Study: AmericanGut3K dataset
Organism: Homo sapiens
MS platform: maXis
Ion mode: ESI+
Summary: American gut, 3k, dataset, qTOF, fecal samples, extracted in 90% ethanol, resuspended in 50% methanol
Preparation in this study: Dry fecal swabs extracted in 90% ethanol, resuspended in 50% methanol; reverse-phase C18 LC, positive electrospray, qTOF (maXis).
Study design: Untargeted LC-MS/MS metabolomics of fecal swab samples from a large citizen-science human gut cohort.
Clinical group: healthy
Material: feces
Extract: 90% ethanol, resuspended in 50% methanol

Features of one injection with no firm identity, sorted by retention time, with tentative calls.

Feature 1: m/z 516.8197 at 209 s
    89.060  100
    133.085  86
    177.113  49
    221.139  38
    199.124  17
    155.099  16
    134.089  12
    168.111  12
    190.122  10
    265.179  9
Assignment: Fragments with one fitting formula: 89.060 C4H9O2+. Possible markers: 89.060 (polyethylene glycol unit).

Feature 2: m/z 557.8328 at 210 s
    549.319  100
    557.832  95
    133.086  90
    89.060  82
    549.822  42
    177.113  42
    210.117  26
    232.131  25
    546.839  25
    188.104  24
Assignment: Fragments with one fitting formula: 89.060 C4H9O2+. Possible markers: 89.060 (polyethylene glycol unit).

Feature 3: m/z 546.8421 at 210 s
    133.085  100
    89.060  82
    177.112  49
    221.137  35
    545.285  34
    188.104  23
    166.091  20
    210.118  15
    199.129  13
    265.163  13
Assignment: Fragments with one fitting formula: 89.060 C4H9O2+. Possible markers: 89.060 (polyethylene glycol unit).

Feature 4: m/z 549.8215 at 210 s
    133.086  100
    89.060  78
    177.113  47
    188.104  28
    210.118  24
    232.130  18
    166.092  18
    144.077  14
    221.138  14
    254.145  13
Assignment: Fragments with one fitting formula: 89.060 C4H9O2+. Possible markers: 89.060 (polyethylene glycol unit).

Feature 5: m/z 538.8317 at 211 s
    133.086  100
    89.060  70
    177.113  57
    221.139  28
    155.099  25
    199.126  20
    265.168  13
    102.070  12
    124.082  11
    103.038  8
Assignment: Fragments with one fitting formula: 103.038 C4H7O3+, 89.060 C4H9O2+. Possible markers: 89.060 (polyethylene glycol unit).

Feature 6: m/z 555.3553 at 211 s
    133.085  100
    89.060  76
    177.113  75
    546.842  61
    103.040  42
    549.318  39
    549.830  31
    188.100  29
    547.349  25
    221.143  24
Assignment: Ion formula probably C30H51O9+. A better scan would help confirm this.

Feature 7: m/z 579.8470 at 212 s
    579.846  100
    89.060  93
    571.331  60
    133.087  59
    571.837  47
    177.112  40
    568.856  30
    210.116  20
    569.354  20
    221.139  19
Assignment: Fragments with one fitting formula: 89.060 C4H9O2+. Possible markers: 89.060 (polyethylene glycol unit).

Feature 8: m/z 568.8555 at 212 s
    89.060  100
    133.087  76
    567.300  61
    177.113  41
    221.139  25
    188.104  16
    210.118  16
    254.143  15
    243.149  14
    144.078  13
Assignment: Fragments with one fitting formula: 89.060 C4H9O2+. Possible markers: 89.060 (polyethylene glycol unit).

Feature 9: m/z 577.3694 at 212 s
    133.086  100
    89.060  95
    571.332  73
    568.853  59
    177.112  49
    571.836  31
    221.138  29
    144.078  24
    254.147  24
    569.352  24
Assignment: Fragments with one fitting formula: 89.060 C4H9O2+. Possible markers: 89.060 (polyethylene glycol unit).

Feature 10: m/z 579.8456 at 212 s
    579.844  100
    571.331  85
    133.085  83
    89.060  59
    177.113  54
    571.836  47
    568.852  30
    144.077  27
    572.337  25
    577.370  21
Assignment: Fragments with one fitting formula: 89.060 C4H9O2+. Possible markers: 89.060 (polyethylene glycol unit).

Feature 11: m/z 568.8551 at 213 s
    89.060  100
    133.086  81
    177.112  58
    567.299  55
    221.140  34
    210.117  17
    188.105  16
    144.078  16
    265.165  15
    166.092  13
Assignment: Fragments with one fitting formula: 89.060 C4H9O2+. Possible markers: 89.060 (polyethylene glycol unit).

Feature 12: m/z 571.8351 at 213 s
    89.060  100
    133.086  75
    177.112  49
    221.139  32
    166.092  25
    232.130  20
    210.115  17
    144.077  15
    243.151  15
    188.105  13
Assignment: Fragments with one fitting formula: 89.060 C4H9O2+. Possible markers: 89.060 (polyethylene glycol unit).

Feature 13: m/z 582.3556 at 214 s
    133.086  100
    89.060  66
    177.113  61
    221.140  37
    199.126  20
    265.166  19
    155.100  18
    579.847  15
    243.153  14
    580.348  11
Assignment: Fragments with one fitting formula: 89.060 C4H9O2+. Possible markers: 89.060 (polyethylene glycol unit).

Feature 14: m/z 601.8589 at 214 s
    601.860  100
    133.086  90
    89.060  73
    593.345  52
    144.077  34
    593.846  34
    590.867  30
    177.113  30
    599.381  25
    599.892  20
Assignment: Fragments with one fitting formula: 89.060 C4H9O2+. Possible markers: 89.060 (polyethylene glycol unit).

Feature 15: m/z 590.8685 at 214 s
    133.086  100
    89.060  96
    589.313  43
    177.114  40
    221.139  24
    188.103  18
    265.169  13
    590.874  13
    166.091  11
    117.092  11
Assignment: Fragments with one fitting formula: 89.060 C4H9O2+. Possible markers: 89.060 (polyethylene glycol unit).

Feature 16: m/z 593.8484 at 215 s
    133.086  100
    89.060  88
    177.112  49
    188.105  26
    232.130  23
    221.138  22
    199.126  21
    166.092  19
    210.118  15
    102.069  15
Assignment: Fragments with one fitting formula: 89.060 C4H9O2+. Possible markers: 89.060 (polyethylene glycol unit).

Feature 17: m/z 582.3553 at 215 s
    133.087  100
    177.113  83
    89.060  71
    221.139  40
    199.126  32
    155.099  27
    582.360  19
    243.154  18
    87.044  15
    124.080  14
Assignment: Fragments with one fitting formula: 89.060 C4H9O2+, 87.044 C4H7O2+. Possible markers: 89.060 (polyethylene glycol unit).

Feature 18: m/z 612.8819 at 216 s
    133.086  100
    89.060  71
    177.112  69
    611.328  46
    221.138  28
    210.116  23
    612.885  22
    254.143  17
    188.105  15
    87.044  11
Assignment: Fragments with one fitting formula: 89.060 C4H9O2+, 87.044 C4H7O2+. Possible markers: 89.060 (polyethylene glycol unit).

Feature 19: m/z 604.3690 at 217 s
    133.086  100
    89.061  72
    177.112  69
    221.139  47 [C10H21O5+]
    199.126  27
    243.152  26
    265.166  23 [C15H23NO3+•]
    155.099  20
    87.045  18 [C4H7O2+]
    601.861  17
Assignment: Ion formula probably C30H54NO11+. A better scan would help confirm this.

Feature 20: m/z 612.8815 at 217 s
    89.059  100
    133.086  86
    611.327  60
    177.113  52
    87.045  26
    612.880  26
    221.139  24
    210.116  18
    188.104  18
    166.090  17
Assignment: Fragments with one fitting formula: 89.059 C4H9O2+, 87.045 C4H7O2+. Possible markers: 89.059 (polyethylene glycol unit).

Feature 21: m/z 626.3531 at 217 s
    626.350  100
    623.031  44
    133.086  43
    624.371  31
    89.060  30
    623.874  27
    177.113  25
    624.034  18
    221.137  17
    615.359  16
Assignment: Ion formula probably C30H53NNaO11+. This ion alone may not settle the call.

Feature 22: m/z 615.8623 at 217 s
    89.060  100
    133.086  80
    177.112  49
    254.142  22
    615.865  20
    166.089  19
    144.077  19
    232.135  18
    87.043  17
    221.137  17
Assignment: Fragments with one fitting formula: 89.060 C4H9O2+, 87.043 C4H7O2+. Possible markers: 89.060 (polyethylene glycol unit).

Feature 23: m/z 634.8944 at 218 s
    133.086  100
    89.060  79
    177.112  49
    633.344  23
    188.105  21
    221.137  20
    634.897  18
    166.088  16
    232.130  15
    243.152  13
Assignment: Fragments with one fitting formula: 89.060 C4H9O2+. Possible markers: 89.060 (polyethylene glycol unit).

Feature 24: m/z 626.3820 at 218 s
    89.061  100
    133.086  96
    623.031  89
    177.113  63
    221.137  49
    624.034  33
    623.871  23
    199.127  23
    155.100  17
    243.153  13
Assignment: Unknown.

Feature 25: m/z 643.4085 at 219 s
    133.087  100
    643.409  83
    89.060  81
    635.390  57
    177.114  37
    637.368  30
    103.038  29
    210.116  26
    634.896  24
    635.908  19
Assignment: Fragments with one fitting formula: 103.038 C4H7O3+, 89.060 C4H9O2+. Possible markers: 89.060 (polyethylene glycol unit).

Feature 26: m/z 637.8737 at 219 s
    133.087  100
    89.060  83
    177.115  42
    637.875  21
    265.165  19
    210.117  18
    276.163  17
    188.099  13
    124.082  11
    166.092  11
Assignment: Fragments with one fitting formula: 89.060 C4H9O2+. Possible markers: 89.060 (polyethylene glycol unit).

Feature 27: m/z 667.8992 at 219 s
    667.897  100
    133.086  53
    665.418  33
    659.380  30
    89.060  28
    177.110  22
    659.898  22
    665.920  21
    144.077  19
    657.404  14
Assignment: Fragments with one fitting formula: 89.060 C4H9O2+. Possible markers: 89.060 (polyethylene glycol unit).

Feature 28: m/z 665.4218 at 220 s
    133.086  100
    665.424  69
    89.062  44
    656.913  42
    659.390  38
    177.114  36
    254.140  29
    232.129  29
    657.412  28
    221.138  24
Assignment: Ion formula probably C32H66KO11+. A better scan would help confirm this. Much of the strong signal is not assigned to this ion.

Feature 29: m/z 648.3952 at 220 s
    133.086  100
    89.060  70 [C4H9O2+]
    177.112  62
    221.139  41 [C13H19NO2+•]
    199.126  34
    265.167  30 [C15H23NO3+•]
    243.151  26
    645.872  19
    646.384  19
    155.099  17
Assignment: Ion formula probably C32H58NO12+. A better scan would help confirm this.

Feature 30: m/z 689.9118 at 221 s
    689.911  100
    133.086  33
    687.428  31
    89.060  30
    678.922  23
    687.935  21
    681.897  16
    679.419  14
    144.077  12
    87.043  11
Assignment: Fragments with one fitting formula: 89.060 C4H9O2+, 87.043 C4H7O2+. Possible markers: 89.060 (polyethylene glycol unit).

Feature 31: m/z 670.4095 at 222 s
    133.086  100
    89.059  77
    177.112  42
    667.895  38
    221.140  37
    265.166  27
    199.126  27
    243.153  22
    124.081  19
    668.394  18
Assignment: Fragments with one fitting formula: 89.059 C4H9O2+. Possible markers: 89.059 (polyethylene glycol unit).

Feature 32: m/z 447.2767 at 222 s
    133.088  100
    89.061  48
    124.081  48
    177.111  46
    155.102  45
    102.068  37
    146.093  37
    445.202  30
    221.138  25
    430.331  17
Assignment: Ion formula probably C26H39O6+. A better scan would help confirm this. Much of the strong signal is not assigned to this ion.

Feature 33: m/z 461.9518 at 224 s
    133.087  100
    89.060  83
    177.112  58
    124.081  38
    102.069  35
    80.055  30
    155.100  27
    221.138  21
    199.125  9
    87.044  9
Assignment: Fragments with one fitting formula: 89.060 C4H9O2+, 87.044 C4H7O2+. Possible markers: 89.060 (polyethylene glycol unit).

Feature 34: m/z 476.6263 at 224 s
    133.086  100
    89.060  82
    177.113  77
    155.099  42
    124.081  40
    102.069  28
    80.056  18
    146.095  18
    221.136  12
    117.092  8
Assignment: Fragments with one fitting formula: 89.060 C4H9O2+. Possible markers: 89.060 (polyethylene glycol unit).
